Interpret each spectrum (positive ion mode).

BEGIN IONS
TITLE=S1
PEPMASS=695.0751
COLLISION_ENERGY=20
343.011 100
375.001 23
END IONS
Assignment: Likely inorganic or metal-containing ion. A better scan would help confirm this. (p = 0.78).

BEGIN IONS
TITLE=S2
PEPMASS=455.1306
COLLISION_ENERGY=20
130.050 100 C5H8NO3+
132.045 13 C8H6NO+
150.055 11 C8H8NO2+
178.225 4
239.101 4
455.131 10 precursor
END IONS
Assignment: Tentative composition C19H23N2O11+. (p = 0.71).

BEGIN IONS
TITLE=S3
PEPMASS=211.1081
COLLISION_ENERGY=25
56.965 1
70.065 23 C4H8N+
84.081 1 C5H10N+
86.060 13 C4H8NO+
98.060 4 C5H8NO+
114.055 7 C5H8NO2+ (C5H7NO lost)
134.013 1
134.097 2 C9H12N+ (CH3NO3 lost)
150.936 2
165.103 2 C9H13N2O+ (CH2O2 lost)
166.098 1
168.947 2
169.066 1
170.049 5
187.076 9
188.060 3
193.065 2
193.098 2 C10H13N2O2+ (H2O lost)
193.129 1
194.093 1
205.087 1
211.108 100 precursor
END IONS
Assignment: [M+H]+ of C10H14N2O3; a weak lead is Cyclic-Pro-hyp, O=C1C2CC(O)CN2C(=O)C2CCCN12 or something close to it. Class: Carboxylic acids and derivatives. (p = 0.55).
Candidates for C10H14N2O3 [M+H]+, with the chance of each: Cyclic-Pro-hyp, O=C1C2CC(O)CN2C(=O)C2CCCN12: 0.55; not listed: 0.45

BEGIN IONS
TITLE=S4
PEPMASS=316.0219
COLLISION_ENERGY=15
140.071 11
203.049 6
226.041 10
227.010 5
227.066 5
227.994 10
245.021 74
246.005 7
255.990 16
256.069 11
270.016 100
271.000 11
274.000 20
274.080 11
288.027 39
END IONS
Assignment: Tentative formulas, best first: C14H10N3O2S2+, score 0.16. Mass differences fit CO to 288.027, CH3NO to 271.000, CH2O2 to 270.016. By mass alone: 140.071 C7H10NO2+.

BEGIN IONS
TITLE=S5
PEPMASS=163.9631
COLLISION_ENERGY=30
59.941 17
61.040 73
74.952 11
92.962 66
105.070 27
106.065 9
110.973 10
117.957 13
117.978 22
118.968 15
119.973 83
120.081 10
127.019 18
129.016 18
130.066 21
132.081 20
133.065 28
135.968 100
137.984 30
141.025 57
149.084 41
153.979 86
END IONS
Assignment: Mass differences fit CO to 135.968, CO2 to 119.973, CH2O2 to 117.957.

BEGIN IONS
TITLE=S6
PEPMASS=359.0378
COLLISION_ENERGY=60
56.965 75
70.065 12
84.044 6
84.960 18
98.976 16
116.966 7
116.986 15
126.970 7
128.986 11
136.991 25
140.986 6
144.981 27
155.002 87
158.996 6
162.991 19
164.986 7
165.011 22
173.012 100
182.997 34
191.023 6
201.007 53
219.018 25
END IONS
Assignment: By mass alone: 84.044 C4H6NO+, 70.065 C4H8N+.

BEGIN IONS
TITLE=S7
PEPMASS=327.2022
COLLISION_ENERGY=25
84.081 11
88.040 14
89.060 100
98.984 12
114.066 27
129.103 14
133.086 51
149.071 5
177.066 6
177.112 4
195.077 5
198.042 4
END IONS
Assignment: By mass alone: 133.086 C6H13O3+, 129.103 C6H13N2O+, 114.066 C4H8N3O+, 89.060 C4H9O2+, 88.040 C3H6NO2+, 84.081 C5H10N+. Possible markers: 133.086 (polyethylene glycol unit), 89.060 (polyethylene glycol unit).

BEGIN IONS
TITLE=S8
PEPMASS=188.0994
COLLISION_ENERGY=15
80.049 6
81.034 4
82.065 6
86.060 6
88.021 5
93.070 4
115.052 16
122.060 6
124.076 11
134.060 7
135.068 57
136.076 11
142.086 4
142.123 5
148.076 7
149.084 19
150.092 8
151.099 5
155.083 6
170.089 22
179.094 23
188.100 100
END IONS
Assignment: Mass differences fit H2O to 170.089. By mass alone: 142.123 C8H16NO+.

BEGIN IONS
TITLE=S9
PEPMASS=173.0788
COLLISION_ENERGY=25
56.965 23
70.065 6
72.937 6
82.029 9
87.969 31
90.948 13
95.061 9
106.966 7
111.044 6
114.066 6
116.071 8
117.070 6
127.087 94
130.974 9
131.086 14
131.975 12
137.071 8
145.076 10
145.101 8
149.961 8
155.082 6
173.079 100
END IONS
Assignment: By mass alone: 127.087 C6H11N2O+, 116.071 C5H10NO2+, 114.066 C4H8N3O+, 111.044 C6H7O2+, 95.061 C5H7N2+, 70.065 C4H8N+.

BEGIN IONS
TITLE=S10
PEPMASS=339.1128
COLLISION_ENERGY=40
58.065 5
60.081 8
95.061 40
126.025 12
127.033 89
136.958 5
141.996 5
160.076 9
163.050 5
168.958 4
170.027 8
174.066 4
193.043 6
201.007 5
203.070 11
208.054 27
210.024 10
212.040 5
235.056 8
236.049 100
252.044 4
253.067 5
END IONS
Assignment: Tentative formulas, best first: C14H19N4O4S+, score 0.38. By mass alone: 95.061 C5H7N2+, 60.081 C3H10N+, 58.065 C3H8N+.

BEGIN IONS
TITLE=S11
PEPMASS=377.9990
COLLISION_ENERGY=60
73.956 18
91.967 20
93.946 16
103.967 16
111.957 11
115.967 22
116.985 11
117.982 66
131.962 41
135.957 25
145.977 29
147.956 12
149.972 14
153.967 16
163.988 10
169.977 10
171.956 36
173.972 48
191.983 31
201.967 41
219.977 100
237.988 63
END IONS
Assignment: Likely inorganic or metal-containing ion. (p = 0.80).

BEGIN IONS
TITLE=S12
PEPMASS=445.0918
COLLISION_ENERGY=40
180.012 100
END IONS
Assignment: Tentative formulas, best first: C17H21N2O10S+, score 0.90. Top candidate: [M+H]+ of C17H20N2O10S.

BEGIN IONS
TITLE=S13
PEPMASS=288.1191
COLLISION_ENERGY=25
70.065 4 C4H8N+
88.076 4 C4H10NO+
106.086 4 C4H12NO2+
113.964 5
124.051 38 C5H6N3O+
142.061 100 C5H8N3O2+
144.992 4
145.049 6 C6H9O4+
163.003 5
200.023 26
201.007 10
211.075 5
218.034 13
242.045 4
242.059 16
246.958 6
264.970 12
288.120 38 precursor
END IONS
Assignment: Likely formula C11H17N3O6 ([M+H]+, ion C11H18N3O6+). A better scan would help confirm this. (p = 0.74).
Candidates for C11H17N3O6 [M+H]+, with the chance of each: COCc1cn(C2OC(CO)C(O)C2O)c(=O)nc1N: 0.08; CC1(n2cc(CO)c(N)nc2=O)OC(CO)C(O)C1O: 0.05; not listed: 0.87

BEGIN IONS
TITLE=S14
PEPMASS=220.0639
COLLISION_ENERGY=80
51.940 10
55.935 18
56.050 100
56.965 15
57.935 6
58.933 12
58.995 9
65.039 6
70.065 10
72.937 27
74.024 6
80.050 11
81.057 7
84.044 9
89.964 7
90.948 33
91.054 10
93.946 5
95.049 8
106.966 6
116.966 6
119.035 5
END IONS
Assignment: By mass alone: 119.035 C5H3N4+, 95.049 C6H7O+, 91.054 C7H7+, 84.044 C4H6NO+, 80.050 C5H6N+, 74.024 C2H4NO2+, 70.065 C4H8N+, 65.039 C5H5+, 56.050 C3H6N+.

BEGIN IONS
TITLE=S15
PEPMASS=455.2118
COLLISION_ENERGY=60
57.034 7 C3H5O+
68.049 23 C4H6N+
70.065 8 C4H8N+
84.045 37 C4H6NO+
85.040 8 C3H5N2O+
93.857 6
101.926 6
112.039 17 C5H6NO2+
114.055 7 C5H8NO2+
130.050 29 C5H8NO3+
132.044 17 C8H6NO+
140.993 6 C4HN2O4+
146.031 6
151.084 100 C6H12N2NaO+
152.068 41 C6H11NNaO2+
179.831 6
197.090 20 C7H14N2NaO3+
235.089 6
239.101 37 C9H16N2NaO4+
251.967 6
338.337 6
439.293 6
END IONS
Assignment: Ion formula C18H32N4NaO8+; adduct and structure open. A better scan would help confirm this. (p = 0.97).
Candidates for C9H16N2O4 [2M+Na]+, with the chance of each: 2,5-Bis(acetylamino)pentanoic acid, CC(=O)NCCCC(NC(C)=O)C(=O)O: 0.30; not listed: 0.70

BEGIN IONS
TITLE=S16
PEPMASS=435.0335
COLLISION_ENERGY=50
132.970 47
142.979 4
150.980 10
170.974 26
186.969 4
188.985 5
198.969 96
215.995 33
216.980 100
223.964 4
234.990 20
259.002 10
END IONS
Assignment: Likely inorganic or metal-containing ion. (p = 0.80).

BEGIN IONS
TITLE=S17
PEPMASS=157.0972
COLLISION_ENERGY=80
57.935 6
61.947 5
70.065 100 C4H8N+ (C3H5NO2 lost)
114.971 20
END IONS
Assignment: Tentative composition C7H13N2O2+. The call may need more than this one scan. (p = 0.61).

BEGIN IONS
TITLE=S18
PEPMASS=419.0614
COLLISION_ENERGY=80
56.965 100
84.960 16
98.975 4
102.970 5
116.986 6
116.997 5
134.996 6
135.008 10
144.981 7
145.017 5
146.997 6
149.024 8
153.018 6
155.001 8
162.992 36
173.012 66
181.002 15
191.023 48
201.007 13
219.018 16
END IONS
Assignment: Probably not a sample metabolite as such: calcium adduct ion, CaC13H19N2O11+. A better scan would help confirm this. (p = 0.71).

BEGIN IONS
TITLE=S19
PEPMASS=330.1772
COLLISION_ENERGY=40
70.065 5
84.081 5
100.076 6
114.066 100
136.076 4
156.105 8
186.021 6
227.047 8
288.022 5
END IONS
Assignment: By mass alone: 114.066 C4H8N3O+, 100.076 C5H10NO+, 70.065 C4H8N+.

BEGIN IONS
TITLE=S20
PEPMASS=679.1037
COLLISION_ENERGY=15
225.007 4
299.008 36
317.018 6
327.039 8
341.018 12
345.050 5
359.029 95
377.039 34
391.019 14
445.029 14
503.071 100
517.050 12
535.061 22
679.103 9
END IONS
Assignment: Mass differences fit C6H10O5 to 517.050, C6H8O6 to 503.071.

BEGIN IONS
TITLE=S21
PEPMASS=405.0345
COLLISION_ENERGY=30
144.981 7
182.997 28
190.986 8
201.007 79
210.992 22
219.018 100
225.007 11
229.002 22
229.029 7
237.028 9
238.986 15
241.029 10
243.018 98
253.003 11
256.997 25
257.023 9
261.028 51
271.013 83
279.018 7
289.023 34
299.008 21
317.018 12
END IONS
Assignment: Likely metal adduct ion. (p = 0.77).

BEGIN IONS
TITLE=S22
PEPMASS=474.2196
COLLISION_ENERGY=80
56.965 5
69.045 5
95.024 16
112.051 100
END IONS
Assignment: Tentative formulas, best first: C19H32N5O9+, score 0.09. By mass alone: 112.051 C4H6N3O+, 95.024 C4H3N2O+.

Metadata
Study organism: Homo sapiens
Study: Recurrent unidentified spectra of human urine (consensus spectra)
